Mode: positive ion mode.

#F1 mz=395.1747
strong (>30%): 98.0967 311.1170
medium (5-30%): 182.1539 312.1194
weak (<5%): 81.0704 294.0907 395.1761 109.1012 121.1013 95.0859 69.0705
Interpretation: Fragments with one fitting formula: 98.0967 C6H12N+. Formula: undetermined. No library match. Elutes at 627 s.

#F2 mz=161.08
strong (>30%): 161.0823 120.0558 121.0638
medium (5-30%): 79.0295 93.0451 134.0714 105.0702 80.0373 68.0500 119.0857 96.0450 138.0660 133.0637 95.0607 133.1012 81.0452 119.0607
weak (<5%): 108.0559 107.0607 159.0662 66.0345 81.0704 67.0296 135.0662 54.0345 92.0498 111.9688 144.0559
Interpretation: Fragments with one fitting formula: 108.0559 C5H6N3+, 107.0607 C6H7N2+, 96.0450 C5H6NO+, 95.0607 C5H7N2+, 93.0451 C5H5N2+, 81.0452 C4H5N2+, 79.0295 C4H3N2+. Formula: undetermined. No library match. Elutes at 625 s.

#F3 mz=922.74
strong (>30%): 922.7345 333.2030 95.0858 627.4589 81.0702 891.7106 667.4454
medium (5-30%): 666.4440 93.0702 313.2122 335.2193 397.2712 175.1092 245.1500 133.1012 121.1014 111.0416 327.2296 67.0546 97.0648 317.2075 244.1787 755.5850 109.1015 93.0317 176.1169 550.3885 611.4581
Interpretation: Fragments with one fitting formula: 109.1015 C8H13+, 97.0648 C6H9O+, 95.0858 C7H11+, 93.0702 C7H9+, 81.0702 C6H9+, 67.0546 C5H7+. Formula: undetermined. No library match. Elutes at 623 s.

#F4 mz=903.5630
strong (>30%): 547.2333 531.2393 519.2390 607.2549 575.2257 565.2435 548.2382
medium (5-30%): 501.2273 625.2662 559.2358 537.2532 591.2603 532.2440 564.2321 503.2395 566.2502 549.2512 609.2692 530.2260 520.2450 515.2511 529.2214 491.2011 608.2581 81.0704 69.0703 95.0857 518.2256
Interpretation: Fragments with one fitting formula: 95.0857 C7H11+, 81.0704 C6H9+, 69.0703 C5H9+. Formula: undetermined. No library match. Elutes at 623 s.

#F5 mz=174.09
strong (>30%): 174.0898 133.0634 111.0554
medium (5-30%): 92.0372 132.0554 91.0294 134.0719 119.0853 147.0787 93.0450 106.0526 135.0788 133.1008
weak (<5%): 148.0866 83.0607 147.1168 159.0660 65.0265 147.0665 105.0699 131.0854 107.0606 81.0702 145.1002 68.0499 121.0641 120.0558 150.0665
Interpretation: Fragments with one fitting formula: 147.0665 C7H7N4+, 132.0554 C7H6N3+, 119.0853 C9H11+. Formula: undetermined. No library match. Elutes at 626 s.

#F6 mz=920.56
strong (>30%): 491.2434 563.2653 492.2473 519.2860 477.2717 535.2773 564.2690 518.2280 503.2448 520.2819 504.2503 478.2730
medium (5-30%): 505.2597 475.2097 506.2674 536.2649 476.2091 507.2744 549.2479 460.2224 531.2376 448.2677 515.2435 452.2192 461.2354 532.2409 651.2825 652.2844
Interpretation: Ion formula probably C55H75N4O8+. What was isolated is the M+1 isotope of that ion. Elutes at 627 s.

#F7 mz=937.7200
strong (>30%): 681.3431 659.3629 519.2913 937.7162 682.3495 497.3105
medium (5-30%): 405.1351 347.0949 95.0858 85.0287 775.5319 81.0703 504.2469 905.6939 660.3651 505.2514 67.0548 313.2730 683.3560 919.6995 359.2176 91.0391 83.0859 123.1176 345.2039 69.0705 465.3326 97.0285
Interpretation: Fragments with one fitting formula: 97.0285 C5H5O2+, 95.0858 C7H11+, 91.0391 C3H7O3+, 85.0287 C4H5O2+, 83.0859 C6H11+, 81.0703 C6H9+. Formula: undetermined. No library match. Elutes at 628 s.

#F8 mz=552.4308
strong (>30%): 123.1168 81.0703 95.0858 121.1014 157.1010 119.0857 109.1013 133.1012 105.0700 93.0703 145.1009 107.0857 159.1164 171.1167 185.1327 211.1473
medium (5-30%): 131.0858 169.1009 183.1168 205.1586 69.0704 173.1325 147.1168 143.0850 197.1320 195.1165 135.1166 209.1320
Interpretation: Fragments with one fitting formula: 173.1325 C13H17+, 171.1167 C13H15+, 169.1009 C13H13+, 157.1010 C12H13+, 147.1168 C11H15+, 145.1009 C11H13+, 131.0858 C10H11+, 123.1168 C9H15+, 119.0857 C9H11+, 109.1013 C8H13+, 107.0857 C8H11+, 105.0700 C8H9+, 95.0858 C7H11+, 93.0703 C7H9+, 81.0703 C6H9+, 69.0704 C5H9+. Formula: undetermined. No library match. Elutes at 628 s.

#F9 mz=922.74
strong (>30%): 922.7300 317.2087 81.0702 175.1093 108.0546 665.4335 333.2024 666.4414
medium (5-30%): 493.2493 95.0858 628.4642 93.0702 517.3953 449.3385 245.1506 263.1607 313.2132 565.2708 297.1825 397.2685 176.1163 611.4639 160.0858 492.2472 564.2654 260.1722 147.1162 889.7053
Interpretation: Fragments with one fitting formula: 95.0858 C7H11+, 93.0702 C7H9+, 81.0702 C6H9+. Formula: undetermined. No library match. Elutes at 626 s.

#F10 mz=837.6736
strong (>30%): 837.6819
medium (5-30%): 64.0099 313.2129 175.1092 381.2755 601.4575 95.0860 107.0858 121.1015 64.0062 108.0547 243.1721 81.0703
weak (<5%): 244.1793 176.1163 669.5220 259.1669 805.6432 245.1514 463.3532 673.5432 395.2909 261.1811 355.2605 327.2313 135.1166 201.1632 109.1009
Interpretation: Fragments with one fitting formula: 109.1009 C8H13+, 107.0858 C8H11+, 95.0860 C7H11+, 81.0703 C6H9+. Formula: undetermined. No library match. Elutes at 625 s.

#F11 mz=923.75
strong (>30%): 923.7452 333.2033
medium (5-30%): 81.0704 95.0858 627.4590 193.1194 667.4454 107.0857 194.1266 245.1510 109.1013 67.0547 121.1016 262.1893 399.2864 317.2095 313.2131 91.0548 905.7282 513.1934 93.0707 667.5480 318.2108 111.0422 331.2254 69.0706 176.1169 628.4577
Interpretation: Fragments with one fitting formula: 109.1013 C8H13+, 107.0857 C8H11+, 95.0858 C7H11+, 81.0704 C6H9+, 67.0547 C5H7+. Formula: undetermined. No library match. Elutes at 623 s.

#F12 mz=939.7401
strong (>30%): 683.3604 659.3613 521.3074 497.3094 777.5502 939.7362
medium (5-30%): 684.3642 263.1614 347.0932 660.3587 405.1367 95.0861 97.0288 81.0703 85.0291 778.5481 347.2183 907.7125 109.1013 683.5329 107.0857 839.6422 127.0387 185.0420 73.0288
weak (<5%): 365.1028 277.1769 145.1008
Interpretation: Fragments with one fitting formula: 127.0387 C6H7O3+, 109.1013 C8H13+, 107.0857 C8H11+, 97.0288 C5H5O2+, 95.0861 C7H11+, 81.0703 C6H9+, 73.0288 C3H5O2+. Formula: undetermined. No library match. Elutes at 625 s.

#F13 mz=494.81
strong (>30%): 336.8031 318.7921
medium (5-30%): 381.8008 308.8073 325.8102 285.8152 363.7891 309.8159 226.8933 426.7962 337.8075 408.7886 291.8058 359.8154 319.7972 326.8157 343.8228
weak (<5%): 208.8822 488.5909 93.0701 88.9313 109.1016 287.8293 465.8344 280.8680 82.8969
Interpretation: Likely inorganic or metal-containing ion. Elutes at 628 s.

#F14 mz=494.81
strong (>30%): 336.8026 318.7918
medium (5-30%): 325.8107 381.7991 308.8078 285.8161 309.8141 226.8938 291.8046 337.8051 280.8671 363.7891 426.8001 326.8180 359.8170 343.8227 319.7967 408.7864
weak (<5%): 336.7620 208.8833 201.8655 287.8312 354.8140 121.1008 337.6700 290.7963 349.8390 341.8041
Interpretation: Likely inorganic or metal-containing ion. Elutes at 625 s.

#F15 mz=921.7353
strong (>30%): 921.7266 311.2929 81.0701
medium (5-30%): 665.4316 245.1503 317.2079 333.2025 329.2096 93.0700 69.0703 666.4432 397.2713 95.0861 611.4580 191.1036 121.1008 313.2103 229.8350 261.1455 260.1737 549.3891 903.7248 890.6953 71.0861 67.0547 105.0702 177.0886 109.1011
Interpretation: Fragments with one fitting formula: 109.1011 C8H13+, 105.0702 C8H9+, 93.0700 C7H9+, 81.0701 C6H9+, 69.0703 C5H9+, 67.0547 C5H7+. Formula: undetermined. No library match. Elutes at 622 s.

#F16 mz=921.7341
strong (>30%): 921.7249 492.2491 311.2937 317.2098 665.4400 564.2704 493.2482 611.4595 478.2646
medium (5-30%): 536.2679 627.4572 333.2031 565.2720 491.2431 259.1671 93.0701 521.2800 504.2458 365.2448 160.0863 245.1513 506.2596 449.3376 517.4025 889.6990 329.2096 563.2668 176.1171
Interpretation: Fragments with one fitting formula: 93.0701 C7H9+. Formula: undetermined. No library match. Elutes at 626 s.

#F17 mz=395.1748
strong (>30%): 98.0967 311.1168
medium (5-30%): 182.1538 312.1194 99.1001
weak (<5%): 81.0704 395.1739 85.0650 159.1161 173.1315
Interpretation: Fragments with one fitting formula: 98.0967 C6H12N+. Formula: undetermined. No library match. Elutes at 623 s.

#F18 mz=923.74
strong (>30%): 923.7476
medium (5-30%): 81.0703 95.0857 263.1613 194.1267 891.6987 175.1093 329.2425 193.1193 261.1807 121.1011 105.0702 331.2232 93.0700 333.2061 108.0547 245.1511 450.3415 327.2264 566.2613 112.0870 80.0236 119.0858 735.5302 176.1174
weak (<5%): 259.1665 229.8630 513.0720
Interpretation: Fragments with one fitting formula: 119.0858 C9H11+, 112.0870 C5H10N3+, 105.0702 C8H9+, 95.0857 C7H11+, 93.0700 C7H9+, 81.0703 C6H9+. Formula: undetermined. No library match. Elutes at 627 s.

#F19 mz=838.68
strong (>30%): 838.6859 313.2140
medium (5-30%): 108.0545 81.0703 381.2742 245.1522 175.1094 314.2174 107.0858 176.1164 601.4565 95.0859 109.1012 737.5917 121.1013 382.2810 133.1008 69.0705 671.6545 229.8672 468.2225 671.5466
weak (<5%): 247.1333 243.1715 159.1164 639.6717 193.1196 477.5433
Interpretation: Fragments with one fitting formula: 109.1012 C8H13+, 107.0858 C8H11+, 95.0859 C7H11+, 81.0703 C6H9+. Formula: undetermined. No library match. Elutes at 626 s.

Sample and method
Species: Euphorbiaceae
Instrument: Q-Exactive Plus
Preparation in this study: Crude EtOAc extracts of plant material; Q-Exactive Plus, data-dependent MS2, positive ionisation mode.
Sample metadata: extract: ethyl acetate; method: Q-Exactive Plus, ddMS2, positive mode; setting: New Caledonia; material: plant crude extract
Data set: New Caledonian Euphorbiaceae part1
